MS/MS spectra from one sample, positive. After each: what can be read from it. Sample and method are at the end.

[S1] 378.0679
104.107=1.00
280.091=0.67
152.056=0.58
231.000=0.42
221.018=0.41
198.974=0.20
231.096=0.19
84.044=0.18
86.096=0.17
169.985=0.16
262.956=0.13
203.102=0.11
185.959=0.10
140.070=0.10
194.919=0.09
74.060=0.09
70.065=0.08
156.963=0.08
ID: Mass differences fit H3PO4 to 280.091. Fragments with one fitting formula: 140.070 C7H10NO2+, 104.107 C5H14NO+, 86.096 C5H12N+, 84.044 C4H6NO+, 74.060 C3H8NO+, 70.065 C4H8N+. Often a marker: 104.107 (choline), 86.096 (leucine or isoleucine immonium), 84.044 (glutamate or glutamine fragment); isomers are possible. It comes off at 22 s.

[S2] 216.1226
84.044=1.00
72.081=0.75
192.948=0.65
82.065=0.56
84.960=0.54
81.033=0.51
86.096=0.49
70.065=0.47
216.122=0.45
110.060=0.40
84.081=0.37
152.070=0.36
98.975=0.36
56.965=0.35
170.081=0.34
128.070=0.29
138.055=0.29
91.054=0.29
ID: Mass differences fit C2H6O to 170.081, C5H8O4 to 84.081, C6H10O4 to 70.065. C10H18NO4+; most likely C10H17NO4 as [M+H]+. No structure assigned. (p = 0.82). It comes off at 91 s.

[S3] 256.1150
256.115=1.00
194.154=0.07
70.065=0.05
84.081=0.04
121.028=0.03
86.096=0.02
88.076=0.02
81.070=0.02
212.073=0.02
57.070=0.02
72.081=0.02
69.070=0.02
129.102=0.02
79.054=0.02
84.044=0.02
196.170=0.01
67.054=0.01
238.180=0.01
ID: Ion formula C10H19NNaO5+; adduct and structure open. Likely class: Carboxylic acids and derivatives. This ion alone may not settle the call. (p = 0.98). It comes off at 133 s.

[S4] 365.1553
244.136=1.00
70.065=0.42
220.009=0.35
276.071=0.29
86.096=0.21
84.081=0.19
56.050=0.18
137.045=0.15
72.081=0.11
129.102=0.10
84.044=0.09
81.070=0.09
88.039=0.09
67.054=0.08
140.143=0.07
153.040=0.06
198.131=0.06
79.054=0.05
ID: Fragments with one fitting formula: 137.045 C5H5N4O+, 129.102 C6H13N2O+, 86.096 C5H12N+, 84.081 C5H10N+, 84.044 C4H6NO+, 72.081 C4H10N+, 70.065 C4H8N+, 56.050 C3H6N+. Often a marker: 84.081 (lysine or pipecolate immonium), 70.065 (proline immonium); isomers are possible. Tentative formulas, best first: C15H29N2O4S2+ (100% of fragment height). It comes off at 143 s.

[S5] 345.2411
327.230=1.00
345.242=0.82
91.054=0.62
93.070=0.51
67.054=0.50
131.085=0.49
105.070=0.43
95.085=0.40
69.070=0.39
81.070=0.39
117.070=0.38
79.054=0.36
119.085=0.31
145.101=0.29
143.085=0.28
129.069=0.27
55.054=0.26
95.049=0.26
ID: Mass differences fit H2O to 327.230. Ion formula C22H33O3+; adduct and structure open. (p = 1.00). It comes off at 165 s.
Chance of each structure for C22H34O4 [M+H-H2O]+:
  16,16-dimethyl Prostaglandin A2, CCCCC(C)(C)C(O)C=CC1C=CC(=O)C1CC=CCCCC(=O)O 7%
  O=C(O)CCCCCCC1C(=O)C=CC1C=CC(O)CC1CCCCC1 6%
  CCCCCC(O)C=CC1C=CC(=O)C1CC=CCCCCCC(=O)O 4%
  other 83%

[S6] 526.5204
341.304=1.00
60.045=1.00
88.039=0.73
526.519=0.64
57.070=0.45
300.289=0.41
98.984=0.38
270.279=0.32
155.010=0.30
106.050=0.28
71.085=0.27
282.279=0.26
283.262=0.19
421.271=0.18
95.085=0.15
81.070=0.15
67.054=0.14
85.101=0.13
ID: Fragments with one fitting formula: 106.050 C3H8NO3+, 95.085 C7H11+, 88.039 C3H6NO2+, 81.070 C6H9+, 71.085 C5H11+, 67.054 C5H7+, 60.045 C2H6NO+, 57.070 C4H9+. It comes off at 225 s.

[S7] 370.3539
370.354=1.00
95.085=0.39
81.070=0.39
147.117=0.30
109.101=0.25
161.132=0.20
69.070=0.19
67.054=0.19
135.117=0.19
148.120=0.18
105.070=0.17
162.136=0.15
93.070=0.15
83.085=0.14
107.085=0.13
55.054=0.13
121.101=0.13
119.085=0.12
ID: Ion formula C27H45+; adduct and structure open. What was isolated is the M+1 isotope of that ion. (p = 0.98). It comes off at 226 s.

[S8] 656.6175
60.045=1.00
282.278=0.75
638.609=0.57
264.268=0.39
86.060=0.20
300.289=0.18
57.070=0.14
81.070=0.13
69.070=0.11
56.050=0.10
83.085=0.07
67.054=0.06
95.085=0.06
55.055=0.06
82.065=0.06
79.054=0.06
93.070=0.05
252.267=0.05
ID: Mass differences fit H2O to 638.609. Tentatively the lipid Cer 40:0;O4 (C40H81NO5, [M+H]+). (p = 0.56). It comes off at 289 s.

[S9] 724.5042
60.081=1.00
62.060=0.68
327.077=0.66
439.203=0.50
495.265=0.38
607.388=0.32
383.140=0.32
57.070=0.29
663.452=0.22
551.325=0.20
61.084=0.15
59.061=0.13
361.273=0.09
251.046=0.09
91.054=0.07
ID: Fragments with one fitting formula: 91.054 C7H7+, 62.060 C2H8NO+, 60.081 C3H10N+, 59.061 C2H7N2+, 57.070 C4H9+. It comes off at 307 s.

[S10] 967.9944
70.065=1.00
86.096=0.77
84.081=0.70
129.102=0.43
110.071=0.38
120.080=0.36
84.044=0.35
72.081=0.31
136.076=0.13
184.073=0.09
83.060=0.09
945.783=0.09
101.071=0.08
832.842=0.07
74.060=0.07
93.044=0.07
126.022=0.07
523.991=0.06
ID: Fragments with one fitting formula: 129.102 C6H13N2O+, 120.080 C8H10N+, 110.071 C5H8N3+, 86.096 C5H12N+, 84.081 C5H10N+, 84.044 C4H6NO+, 72.081 C4H10N+, 70.065 C4H8N+. Often a marker: 120.080 (phenylalanine immonium), 110.071 (histidine immonium), 84.081 (lysine or pipecolate immonium); isomers are possible. It comes off at 351 s.

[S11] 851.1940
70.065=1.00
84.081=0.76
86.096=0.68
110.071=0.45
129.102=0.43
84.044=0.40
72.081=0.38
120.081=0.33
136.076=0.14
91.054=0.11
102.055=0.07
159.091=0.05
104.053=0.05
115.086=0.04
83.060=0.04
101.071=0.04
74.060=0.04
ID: Fragments with one fitting formula: 129.102 C6H13N2O+, 120.081 C8H10N+, 110.071 C5H8N3+, 86.096 C5H12N+, 84.081 C5H10N+, 84.044 C4H6NO+, 72.081 C4H10N+, 70.065 C4H8N+. Often a marker: 120.081 (phenylalanine immonium), 110.071 (histidine immonium), 86.096 (leucine or isoleucine immonium); isomers are possible. It comes off at 361 s.

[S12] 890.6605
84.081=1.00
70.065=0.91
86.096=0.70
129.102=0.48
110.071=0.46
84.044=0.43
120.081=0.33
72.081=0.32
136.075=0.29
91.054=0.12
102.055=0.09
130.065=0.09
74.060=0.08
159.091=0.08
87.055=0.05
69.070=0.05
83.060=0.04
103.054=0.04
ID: Fragments with one fitting formula: 129.102 C6H13N2O+, 120.081 C8H10N+, 110.071 C5H8N3+, 86.096 C5H12N+, 84.081 C5H10N+, 84.044 C4H6NO+, 72.081 C4H10N+, 70.065 C4H8N+. Often a marker: 120.081 (phenylalanine immonium), 110.071 (histidine immonium), 86.096 (leucine or isoleucine immonium); isomers are possible. It comes off at 363 s.

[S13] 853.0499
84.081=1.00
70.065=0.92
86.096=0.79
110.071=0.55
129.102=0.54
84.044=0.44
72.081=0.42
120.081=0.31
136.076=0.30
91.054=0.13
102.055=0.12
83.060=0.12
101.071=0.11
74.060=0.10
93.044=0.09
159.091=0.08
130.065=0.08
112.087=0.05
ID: Fragments with one fitting formula: 129.102 C6H13N2O+, 120.081 C8H10N+, 110.071 C5H8N3+, 86.096 C5H12N+, 84.081 C5H10N+, 84.044 C4H6NO+, 72.081 C4H10N+, 70.065 C4H8N+. Often a marker: 120.081 (phenylalanine immonium), 110.071 (histidine immonium), 86.096 (leucine or isoleucine immonium); isomers are possible. It comes off at 364 s.

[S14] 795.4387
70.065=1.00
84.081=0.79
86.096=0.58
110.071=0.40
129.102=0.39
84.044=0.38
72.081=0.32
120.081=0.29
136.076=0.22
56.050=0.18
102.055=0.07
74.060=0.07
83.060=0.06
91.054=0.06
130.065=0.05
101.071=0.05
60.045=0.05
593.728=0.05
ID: Fragments with one fitting formula: 129.102 C6H13N2O+, 120.081 C8H10N+, 110.071 C5H8N3+, 86.096 C5H12N+, 84.081 C5H10N+, 84.044 C4H6NO+, 72.081 C4H10N+, 70.065 C4H8N+. Often a marker: 120.081 (phenylalanine immonium), 110.071 (histidine immonium), 86.096 (leucine or isoleucine immonium); isomers are possible. It comes off at 368 s.

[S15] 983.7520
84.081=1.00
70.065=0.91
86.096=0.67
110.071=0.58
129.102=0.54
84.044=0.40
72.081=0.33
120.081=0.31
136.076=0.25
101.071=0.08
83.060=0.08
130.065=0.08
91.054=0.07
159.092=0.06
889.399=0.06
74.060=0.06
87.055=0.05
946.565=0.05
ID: Fragments with one fitting formula: 129.102 C6H13N2O+, 120.081 C8H10N+, 110.071 C5H8N3+, 86.096 C5H12N+, 84.081 C5H10N+, 84.044 C4H6NO+, 72.081 C4H10N+, 70.065 C4H8N+. Often a marker: 120.081 (phenylalanine immonium), 110.071 (histidine immonium), 86.096 (leucine or isoleucine immonium); isomers are possible. It comes off at 373 s.

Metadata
Source: Mus musculus
MS platform: Q Exactive
This injection: treatment: Trypanosoma cruzi infection; time: 12 days post infection; health: Chagas disease; setting: ileum; distance from anus: 10 cm; method: C8 reverse phase, positive mode, Q Exactive ddMS2; material: small intestine tissue
Project: Mice GIMap Small-Intestine Positive
